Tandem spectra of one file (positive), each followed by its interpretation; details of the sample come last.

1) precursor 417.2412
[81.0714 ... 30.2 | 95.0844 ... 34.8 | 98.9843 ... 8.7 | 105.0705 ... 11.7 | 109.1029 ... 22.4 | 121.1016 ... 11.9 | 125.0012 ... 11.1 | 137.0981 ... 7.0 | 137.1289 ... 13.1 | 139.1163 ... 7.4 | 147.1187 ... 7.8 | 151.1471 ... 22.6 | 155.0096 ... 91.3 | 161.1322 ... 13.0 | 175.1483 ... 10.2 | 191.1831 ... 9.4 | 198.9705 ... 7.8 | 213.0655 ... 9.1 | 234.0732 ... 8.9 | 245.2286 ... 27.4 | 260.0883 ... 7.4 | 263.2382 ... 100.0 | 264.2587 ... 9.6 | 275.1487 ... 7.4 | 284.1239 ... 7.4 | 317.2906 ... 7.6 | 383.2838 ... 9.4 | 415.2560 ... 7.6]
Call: Ion formula probably C21H38O6P+. Estimated probability 0.58. Elutes at 8.2 min.
Peaks: m/z 98.9843 H4O4P+ | m/z 105.0705 C8H9+ | m/z 121.1016 C9H13+ | m/z 155.0096 C3H8O5P+ | m/z 161.1322 C12H17+ | m/z 175.1483 C13H19+ | m/z 263.2382 C18H31O+

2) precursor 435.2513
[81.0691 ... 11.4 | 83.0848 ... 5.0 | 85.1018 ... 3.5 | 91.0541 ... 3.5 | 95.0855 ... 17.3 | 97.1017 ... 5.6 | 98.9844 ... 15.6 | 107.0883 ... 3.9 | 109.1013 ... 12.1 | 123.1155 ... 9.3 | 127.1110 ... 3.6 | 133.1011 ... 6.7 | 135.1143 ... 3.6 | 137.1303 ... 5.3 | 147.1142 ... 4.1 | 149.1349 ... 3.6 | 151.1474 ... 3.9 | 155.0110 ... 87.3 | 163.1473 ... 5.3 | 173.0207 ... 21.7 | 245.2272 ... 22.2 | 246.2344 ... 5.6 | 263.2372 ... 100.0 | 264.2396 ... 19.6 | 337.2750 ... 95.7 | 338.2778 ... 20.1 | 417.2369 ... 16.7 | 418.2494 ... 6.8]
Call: A weak lead: LPA 18:2, C21H39O7P, [M+H]+. Estimated probability 0.54. Elutes at 8.2 min.
Peaks: m/z 81.0691 C6H9+ | m/z 83.0848 C6H11+ | m/z 95.0855 C7H11+ | m/z 97.1017 C7H13+ | m/z 98.9844 H4O4P+ | m/z 109.1013 C8H13+ | m/z 133.1011 C10H13+ | m/z 155.0110 C3H8O5P+ | m/z 163.1473 C12H19+ | m/z 173.0207 C3H10O6P+ | m/z 245.2272 C18H29+ | m/z 263.2372 C18H31O+ | m/z 337.2750 C21H37O3+ (loss of H3PO4)

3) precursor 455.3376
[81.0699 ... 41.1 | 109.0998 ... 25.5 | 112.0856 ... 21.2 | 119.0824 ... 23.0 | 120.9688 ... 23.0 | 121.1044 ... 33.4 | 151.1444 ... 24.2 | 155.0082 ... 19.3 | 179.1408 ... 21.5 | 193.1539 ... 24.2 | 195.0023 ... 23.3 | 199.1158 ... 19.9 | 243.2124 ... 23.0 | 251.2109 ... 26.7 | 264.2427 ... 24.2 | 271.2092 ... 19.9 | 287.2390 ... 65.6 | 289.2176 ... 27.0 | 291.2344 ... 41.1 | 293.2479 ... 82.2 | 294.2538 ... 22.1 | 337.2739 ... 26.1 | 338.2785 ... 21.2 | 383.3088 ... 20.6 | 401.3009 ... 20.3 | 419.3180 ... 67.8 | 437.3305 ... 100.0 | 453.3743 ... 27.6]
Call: Ion formula probably C26H47O6+. This scan alone may not settle the call. Elutes at 8.2 min.

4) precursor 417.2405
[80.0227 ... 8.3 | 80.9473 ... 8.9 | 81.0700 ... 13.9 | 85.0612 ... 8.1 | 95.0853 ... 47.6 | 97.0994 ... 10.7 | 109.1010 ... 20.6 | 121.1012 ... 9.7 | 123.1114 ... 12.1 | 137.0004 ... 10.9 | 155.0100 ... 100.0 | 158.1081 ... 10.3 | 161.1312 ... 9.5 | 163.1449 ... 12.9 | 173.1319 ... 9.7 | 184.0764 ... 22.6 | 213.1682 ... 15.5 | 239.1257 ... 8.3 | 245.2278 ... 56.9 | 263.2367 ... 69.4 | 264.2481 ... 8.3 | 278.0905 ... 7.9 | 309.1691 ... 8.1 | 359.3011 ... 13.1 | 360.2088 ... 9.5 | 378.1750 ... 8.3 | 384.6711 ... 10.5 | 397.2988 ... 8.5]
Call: Ion formula probably C21H38O6P+. Estimated probability 0.58. Elutes at 8.2 min.
Peaks: m/z 81.0700 C6H9+ | m/z 95.0853 C7H11+ | m/z 109.1010 C8H13+ | m/z 121.1012 C9H13+ | m/z 137.0004 C3H6O4P+ | m/z 155.0100 C3H8O5P+ | m/z 173.1319 C13H17+ | m/z 263.2367 C18H31O+

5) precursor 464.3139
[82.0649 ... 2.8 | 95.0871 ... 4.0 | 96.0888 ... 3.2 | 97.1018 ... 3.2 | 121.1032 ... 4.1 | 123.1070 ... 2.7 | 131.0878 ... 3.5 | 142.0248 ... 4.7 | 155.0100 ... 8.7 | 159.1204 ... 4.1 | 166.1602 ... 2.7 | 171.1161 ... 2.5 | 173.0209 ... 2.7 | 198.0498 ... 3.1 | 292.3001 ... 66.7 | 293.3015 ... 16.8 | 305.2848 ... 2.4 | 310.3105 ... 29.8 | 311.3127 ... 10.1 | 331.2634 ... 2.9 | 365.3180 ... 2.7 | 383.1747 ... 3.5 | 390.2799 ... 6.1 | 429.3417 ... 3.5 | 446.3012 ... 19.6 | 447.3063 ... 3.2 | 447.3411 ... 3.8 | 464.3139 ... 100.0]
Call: A weak lead: LPE O-18:2, C23H46NO6P, [M+H]+. This scan alone may not settle the call. Estimated probability 0.54. Elutes at 8.2 min.
Peaks: m/z 82.0649 C5H8N+ | m/z 97.1018 C7H13+ | m/z 155.0100 C3H8O5P+ | m/z 173.0209 C3H10O6P+ | m/z 292.3001 C20H38N+ | m/z 310.3105 C20H40NO+ | m/z 331.2634 C22H35O2+ | m/z 365.3180 C20H46O3P+ (loss of C3HNO3) | m/z 446.3012 C23H45NO5P+ (loss of H2O) | m/z 464.3139 C23H47NO6P+ precursor

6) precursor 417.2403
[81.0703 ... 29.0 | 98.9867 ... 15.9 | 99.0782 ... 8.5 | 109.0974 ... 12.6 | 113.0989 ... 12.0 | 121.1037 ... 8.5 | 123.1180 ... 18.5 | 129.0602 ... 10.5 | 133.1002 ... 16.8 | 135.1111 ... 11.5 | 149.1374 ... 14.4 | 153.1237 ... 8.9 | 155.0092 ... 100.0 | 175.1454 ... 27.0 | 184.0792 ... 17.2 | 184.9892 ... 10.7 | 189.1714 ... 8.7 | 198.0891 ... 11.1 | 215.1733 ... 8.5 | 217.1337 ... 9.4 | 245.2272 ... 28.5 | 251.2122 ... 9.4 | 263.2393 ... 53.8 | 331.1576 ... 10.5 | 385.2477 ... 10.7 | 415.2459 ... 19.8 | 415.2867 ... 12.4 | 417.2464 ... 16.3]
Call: Ion formula probably C21H38O6P+. Elutes at 8.2 min.

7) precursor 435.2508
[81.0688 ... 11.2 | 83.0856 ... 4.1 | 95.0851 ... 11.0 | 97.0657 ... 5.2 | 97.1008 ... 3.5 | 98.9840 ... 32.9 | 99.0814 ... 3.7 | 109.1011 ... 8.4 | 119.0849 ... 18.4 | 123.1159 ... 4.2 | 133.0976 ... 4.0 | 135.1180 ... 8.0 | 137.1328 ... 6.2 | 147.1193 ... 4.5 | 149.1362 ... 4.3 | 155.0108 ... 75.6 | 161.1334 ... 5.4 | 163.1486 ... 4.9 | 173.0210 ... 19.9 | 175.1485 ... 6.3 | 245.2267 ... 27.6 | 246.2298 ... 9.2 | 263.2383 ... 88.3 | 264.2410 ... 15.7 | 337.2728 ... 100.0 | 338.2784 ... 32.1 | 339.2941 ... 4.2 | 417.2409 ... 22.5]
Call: A weak lead: LPA 18:2, C21H39O7P, [M+H]+. Estimated probability 0.56. Elutes at 8.2 min.
Peaks: m/z 83.0856 C6H11+ | m/z 95.0851 C7H11+ | m/z 97.0657 C6H9O+ | m/z 98.9840 H4O4P+ | m/z 109.1011 C8H13+ | m/z 119.0849 C9H11+ | m/z 137.1328 C10H17+ | m/z 155.0108 C3H8O5P+ | m/z 161.1334 C12H17+ | m/z 163.1486 C12H19+ | m/z 173.0210 C3H10O6P+ | m/z 175.1485 C13H19+ | m/z 245.2267 C18H29+ | m/z 263.2383 C18H31O+ | m/z 337.2728 C21H37O3+ (loss of H3PO4) | m/z 417.2409 C21H38O6P+ (loss of H2O)

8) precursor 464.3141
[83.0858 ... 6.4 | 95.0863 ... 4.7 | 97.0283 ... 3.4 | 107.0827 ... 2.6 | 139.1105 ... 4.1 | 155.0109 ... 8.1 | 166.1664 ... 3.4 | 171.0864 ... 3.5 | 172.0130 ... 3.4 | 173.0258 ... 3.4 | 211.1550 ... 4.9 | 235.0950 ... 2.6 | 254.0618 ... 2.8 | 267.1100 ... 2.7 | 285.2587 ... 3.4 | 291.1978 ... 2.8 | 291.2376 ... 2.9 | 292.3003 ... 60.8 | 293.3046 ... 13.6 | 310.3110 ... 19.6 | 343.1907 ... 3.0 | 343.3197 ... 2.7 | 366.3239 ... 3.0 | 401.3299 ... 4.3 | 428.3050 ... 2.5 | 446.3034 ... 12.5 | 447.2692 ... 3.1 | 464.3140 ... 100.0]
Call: A weak lead: LPE O-18:2, C23H46NO6P, [M+H]+. Estimated probability 0.58. Elutes at 8.3 min.
Peaks: m/z 83.0858 C6H11+ | m/z 95.0863 C7H11+ | m/z 97.0283 C5H5O2+ | m/z 155.0109 C3H8O5P+ | m/z 285.2587 C21H33+ | m/z 292.3003 C20H38N+ | m/z 310.3110 C20H40NO+ | m/z 343.3197 C21H43O3+ | m/z 446.3034 C23H45NO5P+ (loss of H2O) | m/z 464.3140 C23H47NO6P+ precursor

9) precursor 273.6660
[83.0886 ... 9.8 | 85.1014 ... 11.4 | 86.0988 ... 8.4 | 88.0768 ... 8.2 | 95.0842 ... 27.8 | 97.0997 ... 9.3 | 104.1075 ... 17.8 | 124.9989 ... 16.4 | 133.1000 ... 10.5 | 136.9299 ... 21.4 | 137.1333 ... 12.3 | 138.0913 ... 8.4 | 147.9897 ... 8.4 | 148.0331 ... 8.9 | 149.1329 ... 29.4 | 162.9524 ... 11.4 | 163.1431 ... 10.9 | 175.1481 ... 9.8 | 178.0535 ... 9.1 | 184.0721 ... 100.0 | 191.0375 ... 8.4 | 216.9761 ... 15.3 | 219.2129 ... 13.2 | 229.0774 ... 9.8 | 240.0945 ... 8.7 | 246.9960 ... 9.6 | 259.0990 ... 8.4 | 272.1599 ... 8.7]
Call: Reads as inorganic or metal-containing ion. This scan alone may not settle the call. Estimated probability 0.77. Elutes at 8.3 min.

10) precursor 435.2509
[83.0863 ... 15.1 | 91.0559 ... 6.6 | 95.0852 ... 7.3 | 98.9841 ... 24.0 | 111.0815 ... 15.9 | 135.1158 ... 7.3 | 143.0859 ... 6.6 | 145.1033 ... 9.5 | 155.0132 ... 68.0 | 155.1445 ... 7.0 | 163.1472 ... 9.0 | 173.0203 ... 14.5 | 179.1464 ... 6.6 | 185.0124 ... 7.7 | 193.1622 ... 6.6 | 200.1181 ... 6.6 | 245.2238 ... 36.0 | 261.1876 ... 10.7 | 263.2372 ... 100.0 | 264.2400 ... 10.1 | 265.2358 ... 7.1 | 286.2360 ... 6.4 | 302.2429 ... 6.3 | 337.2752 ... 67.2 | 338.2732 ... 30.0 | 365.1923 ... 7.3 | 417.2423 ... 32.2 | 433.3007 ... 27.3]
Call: A weak lead: LPA 18:2, C21H39O7P, [M+H]+. Estimated probability 0.51. Elutes at 8.3 min.
Peaks: m/z 83.0863 C6H11+ | m/z 95.0852 C7H11+ | m/z 98.9841 H4O4P+ | m/z 111.0815 C7H11O+ | m/z 143.0859 C11H11+ | m/z 173.0203 C3H10O6P+ | m/z 263.2372 C18H31O+ | m/z 337.2752 C21H37O3+ (loss of H3PO4) | m/z 417.2423 C21H38O6P+ (loss of H2O)

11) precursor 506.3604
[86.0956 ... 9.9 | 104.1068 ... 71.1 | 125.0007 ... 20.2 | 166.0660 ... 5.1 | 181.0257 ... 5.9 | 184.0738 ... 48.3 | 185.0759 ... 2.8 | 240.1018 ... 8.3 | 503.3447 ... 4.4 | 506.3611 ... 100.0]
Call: A weak lead: LPC O-18:2, C26H52NO6P, [M+H]+. Estimated probability 0.50. Elutes at 8.3 min.
Peaks: m/z 86.0956 C5H12N+ | m/z 104.1068 C5H14NO+ | m/z 125.0007 C2H6O4P+ | m/z 166.0660 C12H8N+ | m/z 181.0257 C5H10O5P+ | m/z 184.0738 C5H15NO4P+ | m/z 506.3611 C26H53NO6P+ precursor

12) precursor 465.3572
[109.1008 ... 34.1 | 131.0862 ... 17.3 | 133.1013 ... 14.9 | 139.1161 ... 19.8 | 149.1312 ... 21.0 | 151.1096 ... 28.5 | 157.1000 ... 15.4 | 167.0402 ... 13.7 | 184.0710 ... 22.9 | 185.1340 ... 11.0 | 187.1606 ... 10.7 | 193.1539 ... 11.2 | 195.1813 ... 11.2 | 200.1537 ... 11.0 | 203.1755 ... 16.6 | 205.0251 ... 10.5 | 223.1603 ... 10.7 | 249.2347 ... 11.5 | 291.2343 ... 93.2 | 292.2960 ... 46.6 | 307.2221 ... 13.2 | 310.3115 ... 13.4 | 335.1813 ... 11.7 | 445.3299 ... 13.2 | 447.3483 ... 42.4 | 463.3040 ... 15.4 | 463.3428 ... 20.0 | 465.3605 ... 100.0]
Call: Ion formula probably C28H49O5+. Elutes at 8.3 min.

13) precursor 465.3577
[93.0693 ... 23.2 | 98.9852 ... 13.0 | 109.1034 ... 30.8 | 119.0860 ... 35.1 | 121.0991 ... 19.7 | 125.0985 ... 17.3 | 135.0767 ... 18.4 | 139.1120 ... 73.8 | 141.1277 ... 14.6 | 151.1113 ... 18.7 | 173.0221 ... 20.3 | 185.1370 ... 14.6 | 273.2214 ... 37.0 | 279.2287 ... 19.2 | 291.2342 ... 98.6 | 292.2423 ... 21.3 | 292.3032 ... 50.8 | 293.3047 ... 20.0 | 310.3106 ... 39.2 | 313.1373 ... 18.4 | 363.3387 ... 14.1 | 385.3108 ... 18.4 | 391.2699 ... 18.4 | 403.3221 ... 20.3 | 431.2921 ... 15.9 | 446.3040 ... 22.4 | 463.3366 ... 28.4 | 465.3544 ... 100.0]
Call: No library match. Formula: undetermined. By mass alone: 141.1277 C9H17O+, 139.1120 C9H15O+, 119.0860 C9H11+, 93.0693 C7H9+. Elutes at 8.4 min.

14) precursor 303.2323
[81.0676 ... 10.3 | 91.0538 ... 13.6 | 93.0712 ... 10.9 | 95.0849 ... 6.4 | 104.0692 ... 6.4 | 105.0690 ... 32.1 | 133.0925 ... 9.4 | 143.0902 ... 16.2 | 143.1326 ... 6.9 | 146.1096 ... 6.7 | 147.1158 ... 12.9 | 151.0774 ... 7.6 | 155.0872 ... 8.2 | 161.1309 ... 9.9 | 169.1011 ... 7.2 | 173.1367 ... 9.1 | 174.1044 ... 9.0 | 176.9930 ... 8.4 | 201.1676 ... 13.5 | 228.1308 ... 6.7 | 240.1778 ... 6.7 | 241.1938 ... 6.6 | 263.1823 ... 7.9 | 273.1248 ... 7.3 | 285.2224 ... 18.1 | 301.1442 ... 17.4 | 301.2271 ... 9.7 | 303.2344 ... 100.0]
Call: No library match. Formula: undetermined. Mass differences fit H2O to 285.2224. By mass alone: 95.0849 C7H11+, 91.0538 C7H7+. Elutes at 8.4 min.

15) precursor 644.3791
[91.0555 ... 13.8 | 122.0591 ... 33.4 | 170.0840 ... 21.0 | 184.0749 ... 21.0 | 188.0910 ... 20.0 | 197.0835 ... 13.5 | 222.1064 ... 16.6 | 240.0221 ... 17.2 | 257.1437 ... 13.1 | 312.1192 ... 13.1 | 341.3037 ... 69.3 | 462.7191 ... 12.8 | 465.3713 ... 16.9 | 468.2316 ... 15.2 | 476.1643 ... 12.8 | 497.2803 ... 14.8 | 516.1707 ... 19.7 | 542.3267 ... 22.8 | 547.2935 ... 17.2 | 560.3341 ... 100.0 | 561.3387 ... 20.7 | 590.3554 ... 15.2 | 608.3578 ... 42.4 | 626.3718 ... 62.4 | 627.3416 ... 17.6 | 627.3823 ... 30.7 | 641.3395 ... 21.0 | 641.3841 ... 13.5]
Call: Ion formula probably C36H54NO9+. Estimated probability 0.59. Elutes at 8.4 min.
Possible structures for C36H53NO9 [M+H]+ (probability): CNCCC(C)C(C)C(O)C1OC2CC3(O)C4=CC(=O)C5C(c6cc(O)cc(O)c6)C(O)C(O)CC5(C)C4CCC3(C)C2C1(C)O 14% | CNCCC(C)C(C)C(O)C1OC2CC3(O)C4=CC(=O)C5C(c6ccc(O)c(O)c6)C(O)C(O)CC5(C)C4CCC3(C)C2C1(C)O 9% | not listed 77%
Peaks: m/z 184.0749 C12H10NO+ | m/z 188.0910 C8H14NO4+ | m/z 197.0835 C13H11NO+• | m/z 312.1192 C15H20O7+• | m/z 341.3037 C21H41O3+ | m/z 465.3713 C32H49O2+ | m/z 542.3267 C35H44NO4+ | m/z 547.2935 C33H41NO6+• | m/z 560.3341 C32H48O8+• | m/z 608.3578 C36H50NO7+ (loss of 2 H2O) | m/z 626.3718 C36H52NO8+ (loss of H2O)

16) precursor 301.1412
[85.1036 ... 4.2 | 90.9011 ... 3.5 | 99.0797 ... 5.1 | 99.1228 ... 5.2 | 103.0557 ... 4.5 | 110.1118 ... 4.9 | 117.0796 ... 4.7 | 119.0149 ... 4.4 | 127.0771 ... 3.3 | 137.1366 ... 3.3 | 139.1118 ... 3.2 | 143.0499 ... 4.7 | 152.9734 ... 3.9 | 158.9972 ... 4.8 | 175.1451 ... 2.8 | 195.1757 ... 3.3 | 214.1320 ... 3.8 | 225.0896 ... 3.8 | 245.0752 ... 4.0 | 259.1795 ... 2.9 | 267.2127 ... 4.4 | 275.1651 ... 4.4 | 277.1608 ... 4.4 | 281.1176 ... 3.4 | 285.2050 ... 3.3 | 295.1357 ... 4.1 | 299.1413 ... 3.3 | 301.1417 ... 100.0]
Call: Ion formula probably C16H22NaO4+. Elutes at 8.4 min.

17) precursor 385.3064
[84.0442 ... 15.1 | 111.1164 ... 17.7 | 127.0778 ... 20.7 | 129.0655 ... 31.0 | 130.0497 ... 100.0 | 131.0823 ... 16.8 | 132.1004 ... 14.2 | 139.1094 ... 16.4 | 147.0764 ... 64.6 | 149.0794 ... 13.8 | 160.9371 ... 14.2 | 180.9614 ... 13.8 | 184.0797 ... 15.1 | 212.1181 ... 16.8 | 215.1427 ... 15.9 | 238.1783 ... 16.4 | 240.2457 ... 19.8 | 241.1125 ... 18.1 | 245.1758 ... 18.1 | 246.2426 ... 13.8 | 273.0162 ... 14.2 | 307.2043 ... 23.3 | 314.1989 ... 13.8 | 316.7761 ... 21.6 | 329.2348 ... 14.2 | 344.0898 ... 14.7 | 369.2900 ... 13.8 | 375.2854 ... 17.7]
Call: Likely Gln-C16:0, CCCCCCCCCCCCCCCC(=O)NC(CCC(N)=O)C(=O)O or a close isomer (C21H40N2O4, [M+H]+). Elutes at 8.4 min.

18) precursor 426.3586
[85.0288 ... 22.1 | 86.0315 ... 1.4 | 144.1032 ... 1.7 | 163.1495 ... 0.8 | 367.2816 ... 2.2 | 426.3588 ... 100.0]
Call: Ion formula C25H48NO4+; adduct and structure open. Class: Fatty Acyls. This scan alone may not settle the call. Estimated probability 0.98. Elutes at 8.4 min.
Peaks: m/z 85.0288 C4H5O2+ | m/z 426.3588 C25H48NO4+ precursor

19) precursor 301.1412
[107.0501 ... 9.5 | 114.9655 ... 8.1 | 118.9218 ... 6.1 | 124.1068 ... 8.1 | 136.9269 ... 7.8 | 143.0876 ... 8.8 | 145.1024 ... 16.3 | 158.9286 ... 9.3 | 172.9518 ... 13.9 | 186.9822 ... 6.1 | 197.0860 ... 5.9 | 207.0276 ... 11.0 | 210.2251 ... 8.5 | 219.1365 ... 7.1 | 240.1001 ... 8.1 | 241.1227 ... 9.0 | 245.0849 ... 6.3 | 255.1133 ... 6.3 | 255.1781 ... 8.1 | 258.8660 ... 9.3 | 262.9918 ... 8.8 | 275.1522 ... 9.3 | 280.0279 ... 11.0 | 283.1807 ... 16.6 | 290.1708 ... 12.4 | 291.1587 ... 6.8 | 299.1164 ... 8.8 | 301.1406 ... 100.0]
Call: Ion formula probably C16H22NaO4+. Elutes at 8.4 min.

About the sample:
Organism or sample type: Homo sapiens
MS platform: maXis 4G
Study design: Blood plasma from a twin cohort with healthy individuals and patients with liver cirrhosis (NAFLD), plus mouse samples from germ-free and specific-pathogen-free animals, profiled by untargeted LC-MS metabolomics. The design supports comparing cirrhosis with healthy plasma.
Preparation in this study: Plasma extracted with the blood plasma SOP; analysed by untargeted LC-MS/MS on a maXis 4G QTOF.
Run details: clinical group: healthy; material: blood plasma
Data set: Nobel twin study blood plasma
Tags: blood, serum, twins, NAFLD, Cirrhosis
